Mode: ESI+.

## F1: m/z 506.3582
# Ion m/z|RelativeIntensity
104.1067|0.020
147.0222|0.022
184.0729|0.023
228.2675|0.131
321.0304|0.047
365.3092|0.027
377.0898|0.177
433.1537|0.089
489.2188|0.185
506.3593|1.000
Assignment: Ion C26H53NO6P+, likely [M+H]+ of C26H52NO6P; structure open. tR 129 s.

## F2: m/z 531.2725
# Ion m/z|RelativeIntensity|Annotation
119.0864|0.295|C9H11+
133.0648|0.059|C9H9O+
235.1501|0.014|
263.1263|0.039|
307.1215|0.026|
397.1999|0.052|C24H29O5+
411.1807|0.044|C24H27O6+
471.3050|0.014|
472.2870|0.064|
531.2747|1.000|precursor
Assignment: Best ion formula, uncertain: C33H39O6+. Another ion of the same compound would help confirm this. tR 129 s.

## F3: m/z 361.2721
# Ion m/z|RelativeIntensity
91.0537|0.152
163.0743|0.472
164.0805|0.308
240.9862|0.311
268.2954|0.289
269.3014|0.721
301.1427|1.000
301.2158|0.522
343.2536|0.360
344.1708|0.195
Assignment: By mass alone: 91.0537 C7H7+. No confident formula. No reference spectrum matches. tR 131 s.

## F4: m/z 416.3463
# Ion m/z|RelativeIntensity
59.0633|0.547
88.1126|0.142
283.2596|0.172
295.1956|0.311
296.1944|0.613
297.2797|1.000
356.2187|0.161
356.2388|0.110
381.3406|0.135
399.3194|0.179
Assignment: Precursor loses NH3 to 399.3194. By mass alone: 88.1126 C5H14N+. No confident formula. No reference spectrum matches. tR 131 s.

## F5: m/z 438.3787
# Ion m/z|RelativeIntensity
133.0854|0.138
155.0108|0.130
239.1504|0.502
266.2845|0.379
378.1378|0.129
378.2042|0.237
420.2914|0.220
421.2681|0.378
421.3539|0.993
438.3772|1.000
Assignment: Ion C23H52NO6+, likely [M+NH4]+ of C23H48O6; structure open. tR 132 s.

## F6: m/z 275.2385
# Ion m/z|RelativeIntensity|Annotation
107.0502|0.506|C7H7O+
121.0658|0.042|C8H9O+
135.0807|1.000|C9H11O+
149.0950|0.054|
163.1124|0.662|C11H15O+
177.1313|0.030|
191.1438|0.169|C13H19O+ loss of C6H12
205.1580|0.239|C14H21O+ loss of C5H10
219.1726|0.035|
275.2354|0.472|precursor
Assignment: Best ion formula, uncertain: C19H31O+. tR 133 s.

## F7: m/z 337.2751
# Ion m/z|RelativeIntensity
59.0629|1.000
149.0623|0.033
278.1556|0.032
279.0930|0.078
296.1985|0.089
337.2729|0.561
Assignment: Best ion formula, uncertain: C21H37O3+. tR 134 s.

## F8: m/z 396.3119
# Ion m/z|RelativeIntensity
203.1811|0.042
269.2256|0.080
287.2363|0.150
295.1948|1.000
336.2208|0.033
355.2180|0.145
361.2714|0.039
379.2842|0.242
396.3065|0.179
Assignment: Composition C23H42NO4+; not identified further. Some main peaks are unassigned, so the spectrum may be mixed. tR 134 s.

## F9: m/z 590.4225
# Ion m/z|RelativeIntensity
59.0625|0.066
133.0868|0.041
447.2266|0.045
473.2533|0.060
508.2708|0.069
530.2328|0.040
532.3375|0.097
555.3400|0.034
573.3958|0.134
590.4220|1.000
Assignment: Precursor loses NH3 to 573.3958. By mass alone: 133.0868 C6H13O3+. No confident formula. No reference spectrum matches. tR 135 s.

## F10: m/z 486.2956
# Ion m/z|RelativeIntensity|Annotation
176.9924|0.053|C3H7NaO5P+
242.2826|0.029|
324.3242|0.022|
325.3273|0.161|
363.2975|0.020|
425.2361|0.051|
428.3892|0.127|
443.2545|0.502|C21H41NaO6P+ loss of C2H5N
486.2959|1.000|precursor
Assignment: Tentatively the lipid LPE O-18:2 (C23H46NO6P, [M+Na]+). tR 138 s.

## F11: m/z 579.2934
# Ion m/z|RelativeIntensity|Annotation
301.1411|1.000|C16H22NaO4+
301.2133|0.121|C18H30NaO2+
579.2941|0.177|precursor
Assignment: Best ion formula, uncertain: C32H44NaO8+. This scan alone may not settle the call. tR 138 s.

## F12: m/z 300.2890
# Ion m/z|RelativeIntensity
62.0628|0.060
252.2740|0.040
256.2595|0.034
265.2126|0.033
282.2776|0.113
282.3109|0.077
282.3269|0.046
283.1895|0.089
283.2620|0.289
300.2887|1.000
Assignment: Composition C18H38NO2+; not identified further. tR 139 s.

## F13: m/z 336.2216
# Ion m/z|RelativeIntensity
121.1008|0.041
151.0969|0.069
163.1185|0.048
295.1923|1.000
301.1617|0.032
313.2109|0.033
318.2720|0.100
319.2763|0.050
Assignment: Ranked ion formulas (unconfirmed): C16H34NO4S+, score 0.16. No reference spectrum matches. tR 139 s.

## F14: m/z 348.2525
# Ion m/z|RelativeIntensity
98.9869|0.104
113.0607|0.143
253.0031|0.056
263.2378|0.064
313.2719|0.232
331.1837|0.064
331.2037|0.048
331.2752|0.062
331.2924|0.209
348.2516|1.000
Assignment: Best ion formula, uncertain: C19H35NNaO3+. Another ion of the same compound would help confirm this. tR 139 s.

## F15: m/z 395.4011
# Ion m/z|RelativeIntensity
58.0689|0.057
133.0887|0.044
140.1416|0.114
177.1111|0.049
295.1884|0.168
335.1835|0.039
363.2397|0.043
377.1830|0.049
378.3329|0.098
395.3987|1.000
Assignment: Best ion formula, uncertain: C25H51N2O+. This scan alone may not settle the call. tR 140 s.

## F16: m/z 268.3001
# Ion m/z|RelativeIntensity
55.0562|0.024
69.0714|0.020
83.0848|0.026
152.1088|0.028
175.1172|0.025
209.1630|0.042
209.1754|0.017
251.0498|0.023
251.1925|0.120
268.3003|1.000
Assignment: Best ion formula, uncertain: C18H38N+. tR 141 s.

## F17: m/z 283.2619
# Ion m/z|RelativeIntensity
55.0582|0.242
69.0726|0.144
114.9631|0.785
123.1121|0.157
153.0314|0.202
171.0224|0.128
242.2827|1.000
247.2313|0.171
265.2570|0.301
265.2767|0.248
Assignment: Best ion formula, uncertain: C18H35O2+. tR 141 s.

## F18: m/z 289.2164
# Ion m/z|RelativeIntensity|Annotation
107.0481|0.102|
121.0276|0.155|C7H5O2+
135.0813|0.301|C9H11O+
149.0595|0.260|C9H9O2+
177.0908|0.061|C11H13O2+
189.1241|0.055|
203.1397|0.082|
219.1348|0.079|
272.2390|0.087|
289.2175|1.000|precursor
Assignment: Ion C19H29O2+, likely [M+H]+ of C19H28O2; structure open. tR 142 s.

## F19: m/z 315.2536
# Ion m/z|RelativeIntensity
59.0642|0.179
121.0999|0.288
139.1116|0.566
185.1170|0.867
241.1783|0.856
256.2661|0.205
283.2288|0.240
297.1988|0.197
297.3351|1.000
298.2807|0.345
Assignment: Precursor loses CH4O to 283.2288. No confident formula. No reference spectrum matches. tR 142 s.

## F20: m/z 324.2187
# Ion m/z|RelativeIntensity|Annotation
121.0294|0.024|C7H5O2+
149.0239|0.504|C8H5O3+
205.0861|0.189|
223.1105|0.033|
266.2592|0.036|
279.1599|0.408|C16H23O4+ loss of C2H7N
282.1789|0.035|
289.1650|0.028|
307.2594|0.069|
324.2178|1.000|precursor
Assignment: Composition C18H30NO4+; not identified further. This scan alone may not settle the call. tR 142 s.

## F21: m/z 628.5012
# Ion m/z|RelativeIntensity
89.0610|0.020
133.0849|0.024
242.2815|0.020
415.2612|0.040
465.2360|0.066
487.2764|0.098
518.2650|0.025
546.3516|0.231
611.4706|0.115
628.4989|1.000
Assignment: Composition C32H70NO10+; not identified further. This scan alone may not settle the call. tR 143 s.

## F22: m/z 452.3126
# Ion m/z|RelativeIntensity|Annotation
239.1529|0.069|C13H21NO3+•
280.3006|0.264|C19H38N+
298.3094|0.109|C19H40NO+
434.2945|0.063|
434.3134|0.045|
435.2731|0.021|
435.3371|0.024|
435.3649|0.042|
435.3886|0.037|
452.3115|1.000|precursor
Assignment: Best ion formula, uncertain: C22H47NO6P+. This scan alone may not settle the call. tR 147 s.

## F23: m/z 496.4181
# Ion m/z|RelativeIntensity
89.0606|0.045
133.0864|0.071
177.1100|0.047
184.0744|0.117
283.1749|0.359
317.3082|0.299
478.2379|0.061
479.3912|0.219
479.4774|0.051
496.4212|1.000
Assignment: Precursor loses NH3 to 479.3912. By mass alone: 133.0864 C6H13O3+, 89.0606 C4H9O2+. No confident formula. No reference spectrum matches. tR 148 s.

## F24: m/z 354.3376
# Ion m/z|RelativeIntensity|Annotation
95.0853|0.026|C7H11+
189.1683|0.025|
296.2993|0.029|
301.2918|0.030|
319.3013|0.098|C22H39O+ loss of H2O + NH3
326.3425|0.032|C21H44NO+ loss of CO
336.2929|0.028|
336.3321|0.074|
337.3102|0.265|C22H41O2+ loss of NH3
354.3364|1.000|precursor
Assignment: Ion C22H44NO2+, likely [M+H]+ of C22H43NO2; structure open. tR 150 s.

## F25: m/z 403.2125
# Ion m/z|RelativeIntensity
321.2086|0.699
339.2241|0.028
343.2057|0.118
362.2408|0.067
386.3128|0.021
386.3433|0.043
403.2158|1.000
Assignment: Ranked ion formulas (unconfirmed): C24H27N4O2+, score 0.10. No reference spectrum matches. tR 150 s.

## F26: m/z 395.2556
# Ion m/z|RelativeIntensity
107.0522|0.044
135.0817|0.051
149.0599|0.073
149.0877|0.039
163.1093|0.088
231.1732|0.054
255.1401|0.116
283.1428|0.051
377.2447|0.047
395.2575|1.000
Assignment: Precursor loses H2O to 377.2447. No confident formula. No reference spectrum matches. tR 154 s.

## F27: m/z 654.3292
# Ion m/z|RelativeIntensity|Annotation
525.1807|0.092|C25H35O8P2+
581.2411|0.399|C29H43O8P2+ loss of C4H11N
637.3051|1.000|C33H51O8P2+ loss of NH3
654.3282|0.259|precursor
Assignment: [M+NH4]+ of C33H50O8P2; best candidate, uncertain: CC(C)(C)c1ccc(OP2(=O)OCC3(CO2)COP(=O)(Oc2ccc(C(C)(C)C)cc2C(C)(C)C)OC3)c(C(C)(C)C)c1. tR 155 s.
Structure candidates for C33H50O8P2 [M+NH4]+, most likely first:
CC(C)(C)c1ccc(OP2(=O)OCC3(CO2)COP(=O)(Oc2ccc(C(C)(C)C)cc2C(C)(C)C)OC3)c(C(C)(C)C)c1, p=0.63
other, p=0.37

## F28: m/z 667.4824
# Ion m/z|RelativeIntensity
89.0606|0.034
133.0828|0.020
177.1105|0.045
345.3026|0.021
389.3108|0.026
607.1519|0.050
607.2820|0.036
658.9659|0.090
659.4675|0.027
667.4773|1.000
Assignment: By mass alone: 89.0606 C4H9O2+. No confident formula. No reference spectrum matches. tR 156 s.

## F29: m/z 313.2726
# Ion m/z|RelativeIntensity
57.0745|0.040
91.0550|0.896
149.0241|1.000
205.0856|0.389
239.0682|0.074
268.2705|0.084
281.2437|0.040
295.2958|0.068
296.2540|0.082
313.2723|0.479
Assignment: Best ion formula, uncertain: C19H37O3+. Another ion of the same compound would help confirm this. tR 157 s.

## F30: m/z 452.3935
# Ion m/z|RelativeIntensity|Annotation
89.0603|0.077|
133.0857|0.058|
177.1128|0.034|
239.1485|0.265|C10H23O6+
293.1715|0.032|
417.2984|0.037|
417.3404|0.054|
435.2928|0.035|
435.3695|0.806|C24H51O6+ loss of NH3
452.3977|1.000|precursor
Assignment: [M+NH4]+ of C24H50O6; a weak lead is CCCCCCCCCCCCCCOCCOCCOCCOCCOCCO or something close to it. tR 157 s.
Structure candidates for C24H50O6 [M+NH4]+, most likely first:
CCCCCCCCCCCCCCOCCOCCOCCOCCOCCO, p=0.61
other, p=0.39

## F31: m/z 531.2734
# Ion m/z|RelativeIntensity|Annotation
59.0651|0.026|
119.0851|0.272|C9H11+
133.0661|0.062|
253.1388|0.030|
263.1270|0.029|C15H19O4+
397.2033|0.071|C24H29O5+
411.1810|0.082|C24H27O6+
488.2812|0.039|
529.5360|0.018|
531.2745|1.000|precursor
Assignment: Best ion formula, uncertain: C33H39O6+. Another ion of the same compound would help confirm this. tR 157 s.

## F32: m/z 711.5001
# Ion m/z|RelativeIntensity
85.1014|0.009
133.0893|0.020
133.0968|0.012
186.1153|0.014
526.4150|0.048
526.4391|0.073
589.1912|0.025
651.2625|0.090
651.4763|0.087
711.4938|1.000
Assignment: By mass alone: 133.0968 C5H13N2O2+, 85.1014 C6H13+. No confident formula. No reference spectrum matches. tR 158 s.

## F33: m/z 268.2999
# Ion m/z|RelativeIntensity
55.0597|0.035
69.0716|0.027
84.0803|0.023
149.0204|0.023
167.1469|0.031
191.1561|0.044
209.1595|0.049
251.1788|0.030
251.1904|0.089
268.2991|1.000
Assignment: Best ion formula, uncertain: C18H38N+. tR 162 s.

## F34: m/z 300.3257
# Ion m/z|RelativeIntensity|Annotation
240.0190|0.013|
265.2078|0.020|
266.2519|0.023|
282.2740|0.026|
282.3162|0.247|C19H40N+ loss of H2O
283.1793|0.041|
283.2212|0.022|
283.2632|0.033|
283.2805|0.080|
300.3271|1.000|precursor
Assignment: Ion C19H42NO+, likely [M+H]+ of C19H41NO; structure open. tR 162 s.
Structure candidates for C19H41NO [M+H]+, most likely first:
CCCCCCCCCCCCCCCC(O)CN(C)C (in silico), p=0.05
1-aminononadecan-2-ol, CCCCCCCCCCCCCCCCCC(O)CN, p=0.04
18-(methylamino)octadecan-7-ol, CCCCCCC(O)CCCCCCCCCCCNC, p=0.04
other, p=0.87

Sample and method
Species: Mus musculus
Run details: strain: C57BL/6; time: 24 weeks of age; treatment: high-fat diet plus streptozotocin; material: dorsal root ganglia
Data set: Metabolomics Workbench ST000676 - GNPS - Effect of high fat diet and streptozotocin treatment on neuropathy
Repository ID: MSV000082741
